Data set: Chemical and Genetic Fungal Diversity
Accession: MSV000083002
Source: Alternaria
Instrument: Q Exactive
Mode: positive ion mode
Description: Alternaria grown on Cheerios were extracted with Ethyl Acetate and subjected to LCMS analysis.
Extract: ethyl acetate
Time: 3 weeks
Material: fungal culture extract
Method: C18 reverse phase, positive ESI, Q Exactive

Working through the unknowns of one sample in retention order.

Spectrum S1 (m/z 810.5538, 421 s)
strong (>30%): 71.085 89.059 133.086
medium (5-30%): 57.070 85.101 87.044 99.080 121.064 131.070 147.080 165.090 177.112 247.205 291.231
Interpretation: [M+NH4]+ of C41H76O14; a weak lead is CCCCCCCCCc1ccc(OCCOCCOCCOCCOCCOCCOCCOCCOCCOCCOCCOCCOCCO)cc1 or something close to it.
Structure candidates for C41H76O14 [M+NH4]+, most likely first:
CCCCCCCCCc1ccc(OCCOCCOCCOCCOCCOCCOCCOCCOCCOCCOCCOCCOCCO)cc1, p=0.23
CCCCCCC(C)(C)c1ccc(OCCOCCOCCOCCOCCOCCOCCOCCOCCOCCOCCOCCOCCO)cc1, p=0.05
CCC(C)CCC(CC)c1ccc(OCCOCCOCCOCCOCCOCCOCCOCCOCCOCCOCCOCCOCCO)cc1, p=0.05
CCCCCC(C)(CC)c1ccc(OCCOCCOCCOCCOCCOCCOCCOCCOCCOCCOCCOCCOCCO)cc1, p=0.03
not listed, p=0.64
Peak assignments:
m/z 57.070 C4H9+
m/z 71.085 C5H11+
m/z 85.101 C6H13+
m/z 87.044 C4H7O2+
m/z 89.059 C4H9O2+
m/z 99.080 C6H11O+
m/z 121.064 C8H9O+
m/z 131.070 C6H11O3+
m/z 133.086 C6H13O3+
m/z 147.080 C10H11O+
m/z 165.090 C10H13O2+
m/z 177.112 C8H17O4+
m/z 247.205 C17H27O+
m/z 291.231 C19H31O2+

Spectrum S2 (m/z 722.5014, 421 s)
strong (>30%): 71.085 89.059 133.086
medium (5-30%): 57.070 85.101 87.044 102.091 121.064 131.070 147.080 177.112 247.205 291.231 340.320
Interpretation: [M+NH4]+ of C37H68O12; a weak lead is CCCCCCCCCc1ccc(OCCOCCOCCOCCOCCOCCOCCOCCOCCOCCOCCO)cc1 or something close to it. Class: Phenol ethers.
Structure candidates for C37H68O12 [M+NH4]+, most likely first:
CCCCCCCCCc1ccc(OCCOCCOCCOCCOCCOCCOCCOCCOCCOCCOCCO)cc1, p=0.37
CCCCCCC(C)(C)c1ccc(OCCOCCOCCOCCOCCOCCOCCOCCOCCOCCOCCO)cc1, p=0.11
CCC(C)CCC(CC)c1ccc(OCCOCCOCCOCCOCCOCCOCCOCCOCCOCCOCCO)cc1, p=0.06
not listed, p=0.46
Peak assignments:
m/z 57.070 C4H9+
m/z 71.085 C5H11+
m/z 85.101 C6H13+
m/z 87.044 C4H7O2+
m/z 89.059 C4H9O2+
m/z 121.064 C8H9O+
m/z 131.070 C6H11O3+
m/z 133.086 C6H13O3+
m/z 147.080 C10H11O+
m/z 177.112 C8H17O4+
m/z 247.205 C17H27O+
m/z 291.231 C19H31O2+
m/z 340.320 C21H42NO2+

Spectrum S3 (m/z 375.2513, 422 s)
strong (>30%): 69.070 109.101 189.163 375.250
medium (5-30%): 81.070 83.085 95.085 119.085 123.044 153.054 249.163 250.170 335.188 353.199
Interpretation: Fragments with one fitting formula: 153.054 C8H9O3+, 123.044 C7H7O2+, 119.085 C9H11+, 109.101 C8H13+, 95.085 C7H11+, 83.085 C6H11+, 81.070 C6H9+, 69.070 C5H9+. Ranked ion formulas (unconfirmed): C23H35O4+ (76% of fragment height).

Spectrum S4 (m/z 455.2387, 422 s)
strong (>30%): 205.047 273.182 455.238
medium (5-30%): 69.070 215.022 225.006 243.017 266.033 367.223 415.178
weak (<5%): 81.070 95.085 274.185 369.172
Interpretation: C25H36NaO6+; most likely C25H36O6 as [M+Na]+. No structure assigned.
Peak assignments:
m/z 69.070 C5H9+
m/z 81.070 C6H9+
m/z 95.085 C7H11+
m/z 205.047 C9H10NaO4+
m/z 273.182 C16H26NaO2+
m/z 367.223 C22H32NaO3+ (loss of C3H4O3)
m/z 455.238 precursor

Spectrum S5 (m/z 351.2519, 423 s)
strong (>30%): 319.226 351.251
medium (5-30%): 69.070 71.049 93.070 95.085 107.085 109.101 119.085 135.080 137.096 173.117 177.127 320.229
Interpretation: C21H35O4+; most likely C21H34O4 as [M+H]+. No structure assigned.
Peak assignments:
m/z 69.070 C5H9+
m/z 71.049 C4H7O+
m/z 93.070 C7H9+
m/z 95.085 C7H11+
m/z 107.085 C8H11+
m/z 109.101 C8H13+
m/z 119.085 C9H11+
m/z 135.080 C9H11O+
m/z 137.096 C9H13O+
m/z 173.117 C9H17O3+
m/z 177.127 C12H17O+
m/z 319.226 C20H31O3+ (loss of CH4O)
m/z 351.251 precursor

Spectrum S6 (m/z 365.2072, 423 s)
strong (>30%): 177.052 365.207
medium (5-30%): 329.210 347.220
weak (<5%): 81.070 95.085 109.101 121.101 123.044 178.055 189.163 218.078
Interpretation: C22H30NaO3+; most likely C22H30O3 as [M+Na]+. No structure assigned.
Peak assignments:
m/z 81.070 C6H9+
m/z 109.101 C8H13+
m/z 123.044 C7H7O2+
m/z 177.052 C8H10NaO3+
m/z 189.163 C14H21+
m/z 329.210 C21H29O3+ (loss of CHNa)
m/z 365.207 precursor

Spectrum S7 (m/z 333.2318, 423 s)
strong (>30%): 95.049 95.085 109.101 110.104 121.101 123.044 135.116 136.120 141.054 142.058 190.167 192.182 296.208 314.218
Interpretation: Fragments with one fitting formula: 135.116 C10H15+, 123.044 C7H7O2+, 109.101 C8H13+, 95.085 C7H11+, 95.049 C6H7O+.

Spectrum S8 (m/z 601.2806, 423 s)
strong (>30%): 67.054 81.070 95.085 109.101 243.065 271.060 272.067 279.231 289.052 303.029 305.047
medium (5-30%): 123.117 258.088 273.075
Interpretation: Fragments with one fitting formula: 123.117 C9H15+, 109.101 C8H13+, 95.085 C7H11+, 81.070 C6H9+, 67.054 C5H7+.

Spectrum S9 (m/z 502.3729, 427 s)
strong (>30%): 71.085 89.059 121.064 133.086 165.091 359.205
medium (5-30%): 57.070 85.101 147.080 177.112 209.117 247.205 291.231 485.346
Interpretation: [M+NH4]+ of C27H48O7; a weak lead is CCCCCCCCCc1ccc(OCCOCCOCCOCCOCCOCCO)cc1 or something close to it. Class: Benzene and substituted derivatives.
Structure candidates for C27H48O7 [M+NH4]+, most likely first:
CCCCCCC(C)(C)c1ccc(OCCOCCOCCOCCOCCOCCO)cc1, p=0.21
CCCCCCCCCc1ccc(OCCOCCOCCOCCOCCOCCO)cc1, p=0.14
not listed, p=0.65
Peak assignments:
m/z 57.070 C4H9+
m/z 71.085 C5H11+
m/z 85.101 C6H13+
m/z 121.064 C8H9O+
m/z 147.080 C10H11O+
m/z 165.091 C10H13O2+
m/z 209.117 C12H17O3+
m/z 247.205 C17H27O+
m/z 359.205 C18H31O7+
m/z 485.346 C27H49O7+ (loss of NH3)

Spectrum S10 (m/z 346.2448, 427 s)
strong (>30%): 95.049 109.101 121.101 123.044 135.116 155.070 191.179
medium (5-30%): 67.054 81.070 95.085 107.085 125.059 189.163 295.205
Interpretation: Ion formula C22H33O3+; adduct and structure open. What was isolated is the M+1 isotope of that ion.

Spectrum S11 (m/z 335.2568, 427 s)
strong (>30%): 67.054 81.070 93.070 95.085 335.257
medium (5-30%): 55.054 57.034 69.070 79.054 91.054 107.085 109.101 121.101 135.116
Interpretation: A weak lead: MG 18:3, C21H36O4, [M+H-H2O]+.
Peak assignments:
m/z 55.054 C4H7+
m/z 57.034 C3H5O+
m/z 67.054 C5H7+
m/z 69.070 C5H9+
m/z 79.054 C6H7+
m/z 81.070 C6H9+
m/z 91.054 C7H7+
m/z 93.070 C7H9+
m/z 95.085 C7H11+
m/z 107.085 C8H11+
m/z 109.101 C8H13+
m/z 135.116 C10H15+
m/z 335.257 precursor

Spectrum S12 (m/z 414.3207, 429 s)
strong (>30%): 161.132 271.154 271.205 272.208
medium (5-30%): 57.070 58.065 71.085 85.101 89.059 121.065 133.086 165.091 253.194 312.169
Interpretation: Ion formula C23H44NO5+; adduct and structure open. This scan alone may not settle the call.

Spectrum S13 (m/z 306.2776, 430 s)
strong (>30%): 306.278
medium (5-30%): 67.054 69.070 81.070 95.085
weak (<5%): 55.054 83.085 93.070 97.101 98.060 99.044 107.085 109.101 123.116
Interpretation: Best ion formula, uncertain: C20H36NO+.
Peak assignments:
m/z 55.054 C4H7+
m/z 67.054 C5H7+
m/z 69.070 C5H9+
m/z 81.070 C6H9+
m/z 83.085 C6H11+
m/z 93.070 C7H9+
m/z 95.085 C7H11+
m/z 97.101 C7H13+
m/z 98.060 C5H8NO+
m/z 107.085 C8H11+
m/z 109.101 C8H13+
m/z 123.116 C9H15+
m/z 306.278 precursor

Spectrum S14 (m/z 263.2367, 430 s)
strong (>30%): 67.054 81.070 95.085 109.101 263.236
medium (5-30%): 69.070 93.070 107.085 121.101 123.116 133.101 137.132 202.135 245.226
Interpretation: Ion formula C18H31O+; adduct and structure open. Class: Fatty Acyls.
Peak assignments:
m/z 67.054 C5H7+
m/z 69.070 C5H9+
m/z 81.070 C6H9+
m/z 93.070 C7H9+
m/z 95.085 C7H11+
m/z 107.085 C8H11+
m/z 109.101 C8H13+
m/z 123.116 C9H15+
m/z 133.101 C10H13+
m/z 137.132 C10H17+
m/z 245.226 C18H29+ (loss of H2O)
m/z 263.236 precursor

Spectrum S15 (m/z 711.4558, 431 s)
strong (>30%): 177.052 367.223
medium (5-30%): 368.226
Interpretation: Best ion formula, uncertain: C44H64NaO6+. Class: Prenol lipids.
Peak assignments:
m/z 177.052 C8H10NaO3+
m/z 367.223 C22H32NaO3+

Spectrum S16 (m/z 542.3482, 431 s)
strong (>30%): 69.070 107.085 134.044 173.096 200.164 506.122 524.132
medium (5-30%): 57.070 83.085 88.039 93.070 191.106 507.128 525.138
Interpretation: Fragments with one fitting formula: 107.085 C8H11+, 93.070 C7H9+, 88.039 C3H6NO2+, 83.085 C6H11+, 69.070 C5H9+, 57.070 C4H9+.

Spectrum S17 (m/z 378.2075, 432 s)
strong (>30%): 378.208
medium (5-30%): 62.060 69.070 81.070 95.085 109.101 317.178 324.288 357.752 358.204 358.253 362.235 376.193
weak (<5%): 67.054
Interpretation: Fragments with one fitting formula: 109.101 C8H13+, 95.085 C7H11+, 81.070 C6H9+, 69.070 C5H9+, 67.054 C5H7+, 62.060 C2H8NO+.

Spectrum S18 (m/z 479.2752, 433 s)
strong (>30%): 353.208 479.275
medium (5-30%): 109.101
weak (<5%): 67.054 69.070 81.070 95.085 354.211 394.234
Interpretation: C28H40NaO5+; most likely C28H40O5 as [M+Na]+. No structure assigned.
Peak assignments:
m/z 67.054 C5H7+
m/z 69.070 C5H9+
m/z 95.085 C7H11+
m/z 109.101 C8H13+
m/z 353.208 C21H30NaO3+
m/z 479.275 precursor

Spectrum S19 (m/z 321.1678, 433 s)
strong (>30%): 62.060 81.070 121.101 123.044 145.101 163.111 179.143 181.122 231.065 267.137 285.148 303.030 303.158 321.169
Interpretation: C18H25O5+; most likely C18H24O5 as [M+H]+. No structure assigned. This scan alone may not settle the call.
Peak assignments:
m/z 81.070 C6H9+
m/z 123.044 C7H7O2+
m/z 145.101 C11H13+
m/z 163.111 C11H15O+
m/z 179.143 C12H19O+
m/z 181.122 C11H17O2+
m/z 267.137 C18H19O2+ (loss of 3 H2O)
m/z 285.148 C18H21O3+ (loss of 2 H2O)
m/z 303.158 C18H23O4+ (loss of H2O)
m/z 321.169 precursor

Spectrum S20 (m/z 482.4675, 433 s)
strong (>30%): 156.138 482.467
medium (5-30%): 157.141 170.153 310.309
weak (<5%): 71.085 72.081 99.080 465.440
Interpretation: Best ion formula, uncertain: C29H60N3O2+.
Peak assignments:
m/z 156.138 C9H18NO+
m/z 170.153 C10H20NO+
m/z 310.309 C20H40NO+
m/z 482.467 precursor

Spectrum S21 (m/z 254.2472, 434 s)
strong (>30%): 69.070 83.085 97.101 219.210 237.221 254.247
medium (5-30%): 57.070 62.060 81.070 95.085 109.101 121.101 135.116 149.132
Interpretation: C16H32NO+; most likely C16H31NO as [M+H]+. No structure assigned. Class: Fatty Acyls.
Peak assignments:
m/z 57.070 C4H9+
m/z 62.060 C2H8NO+
m/z 69.070 C5H9+
m/z 81.070 C6H9+
m/z 83.085 C6H11+
m/z 95.085 C7H11+
m/z 97.101 C7H13+
m/z 109.101 C8H13+
m/z 135.116 C10H15+
m/z 219.210 C16H27+ (loss of H2O + NH3)
m/z 237.221 C16H29O+ (loss of NH3)
m/z 254.247 precursor

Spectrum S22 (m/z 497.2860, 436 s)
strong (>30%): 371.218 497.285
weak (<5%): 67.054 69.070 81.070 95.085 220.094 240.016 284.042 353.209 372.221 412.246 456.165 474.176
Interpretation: C28H42NaO6+; most likely C28H42O6 as [M+Na]+. No structure assigned.
Peak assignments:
m/z 81.070 C6H9+
m/z 353.209 C21H30NaO3+
m/z 371.218 C21H32NaO4+
m/z 497.285 precursor

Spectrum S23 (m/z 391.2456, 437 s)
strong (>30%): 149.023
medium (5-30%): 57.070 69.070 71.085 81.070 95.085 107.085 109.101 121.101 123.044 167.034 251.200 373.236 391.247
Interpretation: Best ion formula, uncertain: C23H35O5+.
Peak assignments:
m/z 57.070 C4H9+
m/z 69.070 C5H9+
m/z 71.085 C5H11+
m/z 81.070 C6H9+
m/z 95.085 C7H11+
m/z 107.085 C8H11+
m/z 109.101 C8H13+
m/z 123.044 C7H7O2+
m/z 149.023 C8H5O3+
m/z 167.034 C8H7O4+
m/z 251.200 C16H27O2+
m/z 373.236 C23H33O4+ (loss of H2O)
m/z 391.247 precursor

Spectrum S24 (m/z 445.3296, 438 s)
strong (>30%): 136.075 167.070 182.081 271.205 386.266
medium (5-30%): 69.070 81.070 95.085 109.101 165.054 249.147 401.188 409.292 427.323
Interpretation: Best ion formula, uncertain: C28H45O4+.
Structure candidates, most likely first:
Hippuristanol, CC1CC2(OC3CC4C5CCC6CC(O)CCC6(C)C5C(O)CC4(C)C3C2(C)O)OC1(C)C as [M+H-H2O]+, p=0.20
C=C1C(=CC=C2CCCC3(C)C2CCC3C(C)C2CCC(C(C)(C)O)O2)CC(O)CC1O as [M+H]+, p=0.10
CC1CC2(OC3CC4C5CC=C6CC(O)CCC6(C)C5CCC4(C)C3C2(C)O)OC1(C)C as [M+H]+, p=0.03
not listed, p=0.67
Peak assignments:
m/z 69.070 C5H9+
m/z 81.070 C6H9+
m/z 95.085 C7H11+
m/z 109.101 C8H13+
m/z 165.054 C9H9O3+
m/z 167.070 C9H11O3+
m/z 249.147 C15H21O3+
m/z 271.205 C19H27O+

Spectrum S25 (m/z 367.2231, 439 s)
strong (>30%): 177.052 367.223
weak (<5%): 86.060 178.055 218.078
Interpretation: Best ion formula, uncertain: C22H32NaO3+. Class: Prenol lipids.
Structure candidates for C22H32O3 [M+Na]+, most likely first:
Tricycloalternarene 4a, COC1CCC(=O)C2=C1OC1(C)CC=C(C(C)CCC=C(C)C)C1C2, p=0.19
Tricycloalternarene 4b, COC1CCC2=C(CC3C(C(C)CCC=C(C)C)=CCC3(C)O2)C1=O, p=0.16
not listed, p=0.65
Peak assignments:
m/z 177.052 C8H10NaO3+
m/z 367.223 precursor

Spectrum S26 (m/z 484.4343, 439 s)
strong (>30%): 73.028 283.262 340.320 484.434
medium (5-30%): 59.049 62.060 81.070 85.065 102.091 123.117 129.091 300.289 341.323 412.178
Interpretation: Best ion formula, uncertain: C29H58NO4+.
Peak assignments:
m/z 59.049 C3H7O+
m/z 62.060 C2H8NO+
m/z 73.028 C3H5O2+
m/z 81.070 C6H9+
m/z 85.065 C5H9O+
m/z 102.091 C5H12NO+
m/z 123.117 C9H15+
m/z 129.091 C7H13O2+
m/z 283.262 C18H35O2+
m/z 300.289 C18H38NO2+
m/z 340.320 C21H42NO2+
m/z 484.434 precursor

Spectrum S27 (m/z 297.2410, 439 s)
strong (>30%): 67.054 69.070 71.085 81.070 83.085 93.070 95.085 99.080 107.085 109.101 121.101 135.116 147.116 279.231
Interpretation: A weak lead: FA 18:1;O2, C18H34O4, [M+H-H2O]+.
Peak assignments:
m/z 67.054 C5H7+
m/z 69.070 C5H9+
m/z 71.085 C5H11+
m/z 81.070 C6H9+
m/z 83.085 C6H11+
m/z 93.070 C7H9+
m/z 95.085 C7H11+
m/z 99.080 C6H11O+
m/z 107.085 C8H11+
m/z 109.101 C8H13+
m/z 135.116 C10H15+
m/z 147.116 C11H15+
m/z 279.231 C18H31O2+ (loss of H2O)

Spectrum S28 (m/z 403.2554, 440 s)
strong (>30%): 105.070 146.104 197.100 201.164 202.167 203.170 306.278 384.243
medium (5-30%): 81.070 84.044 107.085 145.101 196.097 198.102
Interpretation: Fragments with one fitting formula: 145.101 C11H13+, 107.085 C8H11+, 105.070 C8H9+, 84.044 C4H6NO+, 81.070 C6H9+. Often a marker: 84.044 (glutamate or glutamine fragment); isomers are possible.

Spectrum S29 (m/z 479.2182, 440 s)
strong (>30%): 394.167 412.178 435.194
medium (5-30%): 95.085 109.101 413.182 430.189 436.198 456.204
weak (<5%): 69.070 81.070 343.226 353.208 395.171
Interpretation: Fragments with one fitting formula: 109.101 C8H13+, 95.085 C7H11+.
